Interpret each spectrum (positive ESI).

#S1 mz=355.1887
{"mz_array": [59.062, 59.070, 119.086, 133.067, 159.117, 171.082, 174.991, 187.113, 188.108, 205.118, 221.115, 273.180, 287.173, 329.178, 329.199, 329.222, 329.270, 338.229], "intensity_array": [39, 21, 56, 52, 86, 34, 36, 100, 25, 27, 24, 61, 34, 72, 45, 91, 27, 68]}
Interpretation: Low-mass fragments fit 159.117 C12H15+, 119.086 C9H11+. RT = 1.5 min

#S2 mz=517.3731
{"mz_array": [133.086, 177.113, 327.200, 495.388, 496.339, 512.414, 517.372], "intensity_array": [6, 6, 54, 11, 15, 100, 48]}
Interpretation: Tentative composition C26H54NaO8+. Another ion of the same compound would help confirm this. RT = 1.6 min

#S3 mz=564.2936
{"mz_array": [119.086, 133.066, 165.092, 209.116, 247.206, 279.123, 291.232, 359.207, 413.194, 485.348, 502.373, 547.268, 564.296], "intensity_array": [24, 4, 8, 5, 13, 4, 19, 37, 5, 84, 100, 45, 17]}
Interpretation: Neutral losses: NH3 to 547.268. Low-mass fragments fit 119.086 C9H11+. RT = 1.5 min

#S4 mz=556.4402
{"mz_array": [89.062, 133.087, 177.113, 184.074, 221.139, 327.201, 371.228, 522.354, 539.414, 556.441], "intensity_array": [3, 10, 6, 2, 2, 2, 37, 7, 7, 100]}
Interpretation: Neutral losses: NH3 to 539.414. Likely Octaethylene glycol monododecyl ether, CCCCCCCCCCCCOCCOCCOCCOCCOCCOCCOCCOCCO or a close isomer (C28H58O9, [M+NH4]+). Class: Organooxygen compounds. RT = 1.6 min.
Chance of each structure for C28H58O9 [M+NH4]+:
Octaethylene glycol monododecyl ether, CCCCCCCCCCCCOCCOCCOCCOCCOCCOCCOCCOCCO 0.70
not listed 0.30

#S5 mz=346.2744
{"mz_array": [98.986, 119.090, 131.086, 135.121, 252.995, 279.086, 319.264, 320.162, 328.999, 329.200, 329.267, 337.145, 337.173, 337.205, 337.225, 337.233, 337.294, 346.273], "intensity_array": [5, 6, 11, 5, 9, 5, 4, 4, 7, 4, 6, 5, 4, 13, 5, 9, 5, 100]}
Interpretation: Neutral losses: HCN to 319.264. Fragment formulas: 319.264 C21H35O2+, 131.086 C10H11+. Tentative composition C22H36NO2+. RT = 1.6 min

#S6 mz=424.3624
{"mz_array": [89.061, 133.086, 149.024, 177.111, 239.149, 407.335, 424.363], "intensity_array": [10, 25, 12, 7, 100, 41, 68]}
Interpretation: Likely Laureth-5, CCCCCCCCCCCCOCCOCCOCCOCCOCCO or a close isomer (C22H46O6, [M+NH4]+). Class: Organooxygen compounds. RT = 1.7 min.
Chance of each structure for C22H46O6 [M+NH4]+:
Laureth-5, CCCCCCCCCCCCOCCOCCOCCOCCOCCO 0.78
CCCCCCCCCCC(C)OCCOCCOCCOCCOCCO 0.04
not listed 0.18

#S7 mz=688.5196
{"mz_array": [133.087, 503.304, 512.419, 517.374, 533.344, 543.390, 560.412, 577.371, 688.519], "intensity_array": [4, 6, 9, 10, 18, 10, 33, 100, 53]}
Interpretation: Tentative composition C34H74NO12+. A better scan would help confirm this. Much of the strong signal is not assigned to this ion. RT = 1.6 min

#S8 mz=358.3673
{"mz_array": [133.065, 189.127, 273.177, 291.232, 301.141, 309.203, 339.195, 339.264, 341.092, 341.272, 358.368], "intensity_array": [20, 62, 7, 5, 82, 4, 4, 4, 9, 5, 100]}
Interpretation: Tentative composition C22H48NO2+. RT = 1.5 min

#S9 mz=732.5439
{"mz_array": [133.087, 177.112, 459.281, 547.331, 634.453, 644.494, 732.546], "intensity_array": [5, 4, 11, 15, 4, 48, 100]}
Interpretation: Tentative composition C36H78NO13+. RT = 1.4 min

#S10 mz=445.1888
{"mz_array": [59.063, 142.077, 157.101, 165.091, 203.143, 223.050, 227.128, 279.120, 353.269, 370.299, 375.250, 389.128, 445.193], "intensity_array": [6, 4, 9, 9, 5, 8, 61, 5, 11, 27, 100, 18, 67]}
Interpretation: Neutral losses: C4H8 to 389.128. Low-mass fragments fit 157.101 C12H13+. RT = 1.6 min

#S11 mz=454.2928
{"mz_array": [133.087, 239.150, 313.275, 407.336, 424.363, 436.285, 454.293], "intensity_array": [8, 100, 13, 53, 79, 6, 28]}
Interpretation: Neutral losses: C2H8NO4P to 313.275. Assigned ions: 436.285 C21H43NO6P+, 313.275 C19H37O3+, 133.087 C6H13O3+. The ion is C21H45NO7P+. RT = 1.7 min

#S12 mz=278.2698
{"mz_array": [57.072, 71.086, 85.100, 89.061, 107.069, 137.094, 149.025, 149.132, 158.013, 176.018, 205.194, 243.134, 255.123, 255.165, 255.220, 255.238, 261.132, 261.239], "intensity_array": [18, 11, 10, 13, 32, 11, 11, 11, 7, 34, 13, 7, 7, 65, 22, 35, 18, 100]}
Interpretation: Low-mass fragments fit 71.086 C5H11+. RT = 1.5 min

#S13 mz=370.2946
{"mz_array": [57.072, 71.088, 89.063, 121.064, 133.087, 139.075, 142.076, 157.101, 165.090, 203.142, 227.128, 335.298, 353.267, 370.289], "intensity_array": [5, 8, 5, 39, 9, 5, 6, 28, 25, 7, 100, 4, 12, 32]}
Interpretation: Tentative composition C21H40NO4+. The call may need more than this one scan. RT = 1.6 min

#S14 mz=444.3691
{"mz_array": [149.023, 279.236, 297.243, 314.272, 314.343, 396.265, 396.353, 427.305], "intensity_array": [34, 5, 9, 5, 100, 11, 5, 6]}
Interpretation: Tentative composition C25H50NO5+. Possibly formed in the source. RT = 1.5 min

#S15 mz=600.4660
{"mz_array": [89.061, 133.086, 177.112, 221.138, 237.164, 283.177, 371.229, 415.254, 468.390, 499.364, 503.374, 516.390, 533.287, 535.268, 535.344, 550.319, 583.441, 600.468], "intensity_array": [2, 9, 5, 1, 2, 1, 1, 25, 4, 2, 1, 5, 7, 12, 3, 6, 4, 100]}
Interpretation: Neutral losses: NH3 to 583.441. Fragments: 583.441 C30H63O10+, 516.390 C28H54NO7+, 415.254 C18H39O10+, 237.164 C18H21+, 177.112 C8H17O4+, 133.086 C6H13O3+. Tentatively Polidocanol, CCCCCCCCCCCCOCCOCCOCCOCCOCCOCCOCCOCCOCCO or a related isomer (C30H62O10, [M+NH4]+). Class: Organooxygen compounds. RT = 1.6 min.
Chance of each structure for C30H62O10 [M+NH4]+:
Polidocanol, CCCCCCCCCCCCOCCOCCOCCOCCOCCOCCOCCOCCOCCO 0.58
CCCCCCOCCOCCOCCOCCOCCOCCOCCOCCOCCOCCCCCC 0.04
not listed 0.38

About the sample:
Source: Mus musculus
This injection: material: retinal tissue; method: QTOF positive mode; sex: male; time: 1 year old
Title: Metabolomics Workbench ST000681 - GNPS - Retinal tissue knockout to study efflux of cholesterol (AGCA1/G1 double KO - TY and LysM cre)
